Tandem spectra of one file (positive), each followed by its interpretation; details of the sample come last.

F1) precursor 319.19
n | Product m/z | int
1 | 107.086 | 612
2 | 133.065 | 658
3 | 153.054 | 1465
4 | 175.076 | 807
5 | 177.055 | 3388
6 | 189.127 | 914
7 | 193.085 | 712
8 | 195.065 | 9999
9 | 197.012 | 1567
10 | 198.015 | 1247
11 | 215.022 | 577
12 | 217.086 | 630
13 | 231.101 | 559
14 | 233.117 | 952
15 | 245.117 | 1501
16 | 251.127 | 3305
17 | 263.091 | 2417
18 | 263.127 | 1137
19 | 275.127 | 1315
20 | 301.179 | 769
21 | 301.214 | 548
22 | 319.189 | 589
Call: By mass alone: 153.054 C8H9O3+, 107.086 C8H11+. RT 5.3 min.

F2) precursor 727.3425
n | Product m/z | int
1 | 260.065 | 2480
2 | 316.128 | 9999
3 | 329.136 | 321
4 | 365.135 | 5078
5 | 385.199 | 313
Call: Unassigned. RT 5.3 min.

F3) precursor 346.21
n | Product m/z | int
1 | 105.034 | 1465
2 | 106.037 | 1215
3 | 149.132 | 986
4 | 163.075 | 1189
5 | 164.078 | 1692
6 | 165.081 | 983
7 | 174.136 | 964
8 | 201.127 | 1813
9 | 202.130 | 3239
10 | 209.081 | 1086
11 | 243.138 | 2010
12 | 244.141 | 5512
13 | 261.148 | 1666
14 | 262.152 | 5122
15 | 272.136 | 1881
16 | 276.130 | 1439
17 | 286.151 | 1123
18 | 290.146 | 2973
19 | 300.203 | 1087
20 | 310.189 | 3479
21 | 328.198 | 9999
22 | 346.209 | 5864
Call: By mass alone: 149.132 C11H17+. RT 5.3 min.

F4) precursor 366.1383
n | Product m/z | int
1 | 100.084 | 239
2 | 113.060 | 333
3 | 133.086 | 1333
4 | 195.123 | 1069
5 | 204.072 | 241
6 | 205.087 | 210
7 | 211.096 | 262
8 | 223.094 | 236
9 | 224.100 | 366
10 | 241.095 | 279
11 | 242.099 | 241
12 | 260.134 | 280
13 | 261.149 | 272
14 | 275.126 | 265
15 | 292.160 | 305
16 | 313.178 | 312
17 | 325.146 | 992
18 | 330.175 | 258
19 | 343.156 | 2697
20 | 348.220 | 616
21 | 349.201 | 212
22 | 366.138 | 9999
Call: By mass alone: 133.086 C6H13O3+, 113.060 C6H9O2+. Often a marker: 133.086 (polyethylene glycol unit); isomers are possible. RT 5.4 min.

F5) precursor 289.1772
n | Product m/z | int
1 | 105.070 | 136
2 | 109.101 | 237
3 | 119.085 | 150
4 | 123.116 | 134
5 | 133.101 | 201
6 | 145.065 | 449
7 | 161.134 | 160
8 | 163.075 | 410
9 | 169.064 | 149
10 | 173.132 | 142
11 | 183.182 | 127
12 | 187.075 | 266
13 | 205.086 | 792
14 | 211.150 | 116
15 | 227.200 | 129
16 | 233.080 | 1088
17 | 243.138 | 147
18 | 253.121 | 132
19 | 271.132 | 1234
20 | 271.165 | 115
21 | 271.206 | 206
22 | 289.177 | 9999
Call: By mass alone: 133.101 C10H13+, 123.116 C9H15+, 119.085 C9H11+, 109.101 C8H13+, 105.070 C8H9+. RT 5.4 min.

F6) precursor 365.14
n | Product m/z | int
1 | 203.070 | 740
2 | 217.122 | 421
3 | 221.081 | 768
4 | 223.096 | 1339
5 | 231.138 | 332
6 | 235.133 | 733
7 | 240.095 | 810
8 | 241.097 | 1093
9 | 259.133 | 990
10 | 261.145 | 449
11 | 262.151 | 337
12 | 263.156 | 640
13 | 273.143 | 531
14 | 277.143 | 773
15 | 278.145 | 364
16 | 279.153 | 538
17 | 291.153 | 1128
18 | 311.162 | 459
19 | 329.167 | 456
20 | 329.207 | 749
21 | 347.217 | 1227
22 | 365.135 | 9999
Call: Unassigned. RT 5.4 min.

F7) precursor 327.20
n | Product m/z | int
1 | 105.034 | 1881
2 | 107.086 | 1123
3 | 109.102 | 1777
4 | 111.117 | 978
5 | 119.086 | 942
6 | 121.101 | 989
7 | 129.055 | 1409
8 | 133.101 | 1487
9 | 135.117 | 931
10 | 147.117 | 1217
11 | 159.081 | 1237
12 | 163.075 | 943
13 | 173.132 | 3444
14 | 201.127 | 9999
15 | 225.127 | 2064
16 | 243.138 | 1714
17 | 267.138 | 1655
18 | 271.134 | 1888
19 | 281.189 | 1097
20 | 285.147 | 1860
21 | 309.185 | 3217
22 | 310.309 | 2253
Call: By mass alone: 147.117 C11H15+, 135.117 C10H15+, 133.101 C10H13+, 129.055 C6H9O3+, 121.101 C9H13+, 119.086 C9H11+, 111.117 C8H15+, 109.102 C8H13+, 107.086 C8H11+. RT 5.5 min.

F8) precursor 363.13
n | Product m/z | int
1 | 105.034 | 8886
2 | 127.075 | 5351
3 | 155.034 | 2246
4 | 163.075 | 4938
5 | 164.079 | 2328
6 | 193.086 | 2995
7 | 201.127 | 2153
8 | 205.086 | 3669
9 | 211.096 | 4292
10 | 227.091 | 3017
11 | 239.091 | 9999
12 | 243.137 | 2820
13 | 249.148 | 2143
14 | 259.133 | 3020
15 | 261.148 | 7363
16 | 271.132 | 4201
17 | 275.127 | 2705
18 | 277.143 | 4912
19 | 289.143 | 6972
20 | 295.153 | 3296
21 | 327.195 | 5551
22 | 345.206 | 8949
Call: By mass alone: 127.075 C7H11O2+. RT 5.5 min.

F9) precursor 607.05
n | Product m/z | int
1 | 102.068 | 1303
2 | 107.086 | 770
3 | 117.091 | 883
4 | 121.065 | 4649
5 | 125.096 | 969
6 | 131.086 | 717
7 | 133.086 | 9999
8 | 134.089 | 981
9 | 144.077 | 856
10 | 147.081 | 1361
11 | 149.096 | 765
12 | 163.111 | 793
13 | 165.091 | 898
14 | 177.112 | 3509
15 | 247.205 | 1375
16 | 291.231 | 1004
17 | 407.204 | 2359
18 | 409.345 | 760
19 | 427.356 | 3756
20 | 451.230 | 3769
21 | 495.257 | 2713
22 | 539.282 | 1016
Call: By mass alone: 149.096 C10H13O+, 133.086 C6H13O3+, 131.086 C10H11+, 125.096 C8H13O+, 121.065 C8H9O+, 117.091 C6H13O2+. Often a marker: 133.086 (polyethylene glycol unit); isomers are possible. RT 5.6 min.

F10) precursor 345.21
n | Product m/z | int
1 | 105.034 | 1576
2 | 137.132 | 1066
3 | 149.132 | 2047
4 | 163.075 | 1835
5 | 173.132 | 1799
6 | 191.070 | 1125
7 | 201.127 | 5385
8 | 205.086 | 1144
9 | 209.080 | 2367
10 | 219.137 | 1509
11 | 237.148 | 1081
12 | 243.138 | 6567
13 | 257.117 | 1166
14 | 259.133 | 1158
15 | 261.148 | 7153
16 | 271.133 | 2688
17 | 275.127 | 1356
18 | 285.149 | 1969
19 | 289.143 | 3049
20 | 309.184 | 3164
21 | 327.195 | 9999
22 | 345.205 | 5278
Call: Likely calcium adduct ion: CaC17H36NOCl+. RT 5.6 min.

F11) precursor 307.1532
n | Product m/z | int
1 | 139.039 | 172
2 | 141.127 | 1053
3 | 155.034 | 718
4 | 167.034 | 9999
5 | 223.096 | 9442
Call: By mass alone: 141.127 C9H17O+. RT 6.0 min.

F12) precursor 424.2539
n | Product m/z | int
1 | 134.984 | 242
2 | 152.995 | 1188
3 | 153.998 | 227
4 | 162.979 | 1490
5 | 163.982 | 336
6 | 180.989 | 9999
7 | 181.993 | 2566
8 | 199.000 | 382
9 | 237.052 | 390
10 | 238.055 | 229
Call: [M+H]+ of C20H39O7P; best candidate, uncertain: dibutyl 2-dibutoxyphosphorylbutanedioate, CCCCOC(=O)CC(C(=O)OCCCC)P(=O)(OCCCC)OCCCC. The selected precursor is its M+1 isotope peak. RT 6.1 min.

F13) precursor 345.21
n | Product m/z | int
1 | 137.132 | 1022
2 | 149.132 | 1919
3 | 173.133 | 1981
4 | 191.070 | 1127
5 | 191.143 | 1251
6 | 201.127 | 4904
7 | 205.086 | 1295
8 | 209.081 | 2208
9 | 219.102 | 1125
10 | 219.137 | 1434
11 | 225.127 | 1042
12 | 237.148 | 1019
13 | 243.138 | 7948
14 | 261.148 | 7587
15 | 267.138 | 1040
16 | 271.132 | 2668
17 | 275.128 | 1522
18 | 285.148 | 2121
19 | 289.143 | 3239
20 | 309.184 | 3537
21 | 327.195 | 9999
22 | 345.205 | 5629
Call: Likely calcium adduct ion: CaC17H36NOCl+. RT 6.2 min.

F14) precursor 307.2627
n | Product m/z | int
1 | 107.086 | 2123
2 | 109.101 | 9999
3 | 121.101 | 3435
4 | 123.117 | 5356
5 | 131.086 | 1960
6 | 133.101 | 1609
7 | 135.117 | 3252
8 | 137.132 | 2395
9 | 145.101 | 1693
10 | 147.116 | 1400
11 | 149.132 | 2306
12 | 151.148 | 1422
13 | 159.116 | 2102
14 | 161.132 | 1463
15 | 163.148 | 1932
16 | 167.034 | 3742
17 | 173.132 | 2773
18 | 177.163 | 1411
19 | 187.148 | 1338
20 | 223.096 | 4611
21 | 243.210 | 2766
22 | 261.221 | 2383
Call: By mass alone: 163.148 C12H19+, 161.132 C12H17+, 151.148 C11H19+, 149.132 C11H17+, 147.116 C11H15+, 137.132 C10H17+, 135.117 C10H15+, 133.101 C10H13+, 123.117 C9H15+, 121.101 C9H13+, 109.101 C8H13+, 107.086 C8H11+. RT 6.4 min.

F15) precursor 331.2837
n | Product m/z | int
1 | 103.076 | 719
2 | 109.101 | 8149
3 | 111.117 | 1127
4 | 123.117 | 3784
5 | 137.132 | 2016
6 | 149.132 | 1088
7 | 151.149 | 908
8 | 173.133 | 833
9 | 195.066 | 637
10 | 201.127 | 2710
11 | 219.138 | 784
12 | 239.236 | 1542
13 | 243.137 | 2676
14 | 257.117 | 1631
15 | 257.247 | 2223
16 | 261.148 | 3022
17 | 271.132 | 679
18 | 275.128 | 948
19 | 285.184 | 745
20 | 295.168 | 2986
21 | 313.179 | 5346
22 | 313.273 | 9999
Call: By mass alone: 123.117 C9H15+, 111.117 C8H15+, 109.101 C8H13+, 103.076 C5H11O2+. RT 6.5 min.

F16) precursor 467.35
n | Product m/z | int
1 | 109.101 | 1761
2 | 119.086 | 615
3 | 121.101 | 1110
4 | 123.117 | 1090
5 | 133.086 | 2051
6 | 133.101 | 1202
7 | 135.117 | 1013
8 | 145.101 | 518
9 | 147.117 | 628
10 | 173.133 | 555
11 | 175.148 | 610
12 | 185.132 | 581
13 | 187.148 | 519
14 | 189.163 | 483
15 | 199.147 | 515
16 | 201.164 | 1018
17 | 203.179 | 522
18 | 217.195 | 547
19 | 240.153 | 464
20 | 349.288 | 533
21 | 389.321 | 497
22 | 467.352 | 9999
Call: By mass alone: 173.133 C13H17+, 147.117 C11H15+, 145.101 C11H13+, 135.117 C10H15+, 133.101 C10H13+, 133.086 C6H13O3+, 123.117 C9H15+, 121.101 C9H13+, 119.086 C9H11+, 109.101 C8H13+. Often a marker: 133.086 (polyethylene glycol unit); isomers are possible. RT 6.5 min.

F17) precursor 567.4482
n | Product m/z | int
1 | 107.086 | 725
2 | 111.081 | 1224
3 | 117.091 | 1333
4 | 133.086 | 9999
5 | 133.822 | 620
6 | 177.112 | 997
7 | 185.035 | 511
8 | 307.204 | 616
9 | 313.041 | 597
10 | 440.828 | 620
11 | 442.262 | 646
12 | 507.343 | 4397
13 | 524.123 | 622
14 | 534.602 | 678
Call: By mass alone: 133.086 C6H13O3+, 117.091 C6H13O2+, 111.081 C7H11O+, 107.086 C8H11+. Often a marker: 133.086 (polyethylene glycol unit); isomers are possible. RT 6.6 min.

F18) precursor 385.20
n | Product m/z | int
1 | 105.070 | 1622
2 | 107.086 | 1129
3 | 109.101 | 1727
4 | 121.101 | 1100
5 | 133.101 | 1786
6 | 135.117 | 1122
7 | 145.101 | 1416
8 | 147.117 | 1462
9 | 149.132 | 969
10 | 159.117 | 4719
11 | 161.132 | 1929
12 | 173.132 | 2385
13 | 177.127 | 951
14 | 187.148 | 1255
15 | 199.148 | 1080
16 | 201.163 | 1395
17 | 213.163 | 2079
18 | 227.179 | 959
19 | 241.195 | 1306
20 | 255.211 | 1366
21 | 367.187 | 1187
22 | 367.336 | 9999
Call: By mass alone: 173.132 C13H17+, 161.132 C12H17+, 159.117 C12H15+, 149.132 C11H17+, 147.117 C11H15+, 145.101 C11H13+, 135.117 C10H15+, 133.101 C10H13+, 121.101 C9H13+, 109.101 C8H13+, 107.086 C8H11+, 105.070 C8H9+. RT 6.7 min.

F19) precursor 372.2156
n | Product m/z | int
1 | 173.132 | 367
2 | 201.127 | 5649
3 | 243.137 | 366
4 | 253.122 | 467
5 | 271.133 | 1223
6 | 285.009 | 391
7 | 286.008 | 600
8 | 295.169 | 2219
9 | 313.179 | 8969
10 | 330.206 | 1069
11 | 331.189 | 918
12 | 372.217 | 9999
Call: No confident match or formula. RT 6.7 min.

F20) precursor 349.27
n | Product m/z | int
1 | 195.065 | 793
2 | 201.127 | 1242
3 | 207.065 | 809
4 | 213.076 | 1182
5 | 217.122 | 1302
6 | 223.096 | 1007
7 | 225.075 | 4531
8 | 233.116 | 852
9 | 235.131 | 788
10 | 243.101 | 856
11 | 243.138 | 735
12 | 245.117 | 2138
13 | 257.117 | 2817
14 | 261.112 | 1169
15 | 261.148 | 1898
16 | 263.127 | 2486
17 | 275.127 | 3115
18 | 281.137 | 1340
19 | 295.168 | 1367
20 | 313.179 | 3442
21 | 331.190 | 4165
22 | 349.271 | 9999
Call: Unknown. RT 6.7 min.

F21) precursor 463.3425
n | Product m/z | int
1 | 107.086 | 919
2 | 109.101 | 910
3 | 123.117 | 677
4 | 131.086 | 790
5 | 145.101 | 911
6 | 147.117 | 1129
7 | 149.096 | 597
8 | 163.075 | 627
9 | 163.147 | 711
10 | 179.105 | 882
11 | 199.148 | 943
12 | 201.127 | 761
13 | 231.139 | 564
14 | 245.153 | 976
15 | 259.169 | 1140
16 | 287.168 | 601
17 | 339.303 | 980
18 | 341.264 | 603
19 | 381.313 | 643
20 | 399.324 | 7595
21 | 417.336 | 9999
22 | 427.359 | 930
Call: By mass alone: 163.147 C12H19+, 147.117 C11H15+, 145.101 C11H13+, 131.086 C10H11+, 123.117 C9H15+, 109.101 C8H13+, 107.086 C8H11+. RT 6.7 min.

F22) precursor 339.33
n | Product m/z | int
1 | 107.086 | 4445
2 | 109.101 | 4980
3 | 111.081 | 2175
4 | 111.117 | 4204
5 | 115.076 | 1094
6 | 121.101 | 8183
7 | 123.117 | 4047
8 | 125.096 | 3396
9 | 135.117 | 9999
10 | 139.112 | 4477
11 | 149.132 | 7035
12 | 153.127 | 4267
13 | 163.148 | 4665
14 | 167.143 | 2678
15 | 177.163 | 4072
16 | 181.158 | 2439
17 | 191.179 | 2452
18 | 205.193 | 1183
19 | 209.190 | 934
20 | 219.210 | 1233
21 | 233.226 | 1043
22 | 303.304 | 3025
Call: By mass alone: 139.112 C9H15O+, 135.117 C10H15+, 125.096 C8H13O+, 123.117 C9H15+, 121.101 C9H13+, 115.076 C6H11O2+, 111.117 C8H15+, 111.081 C7H11O+, 109.101 C8H13+, 107.086 C8H11+. RT 6.9 min.

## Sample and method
Organisms in the study include: Homo sapiens, Felis catus
Mass spectrometer: qExactive
Study design: Swab samples from skin, mouth, stool, fermented foods and household surfaces were collected from people who ferment foods at home, to study the chemical ecology of home food fermentation. Samples were analysed by untargeted LC-MS/MS within 48 hours of collection.
Method: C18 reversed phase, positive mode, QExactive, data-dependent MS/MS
Extract: 70% methanol swab extract
Dataset: Fermentation Festival Samples GNPS
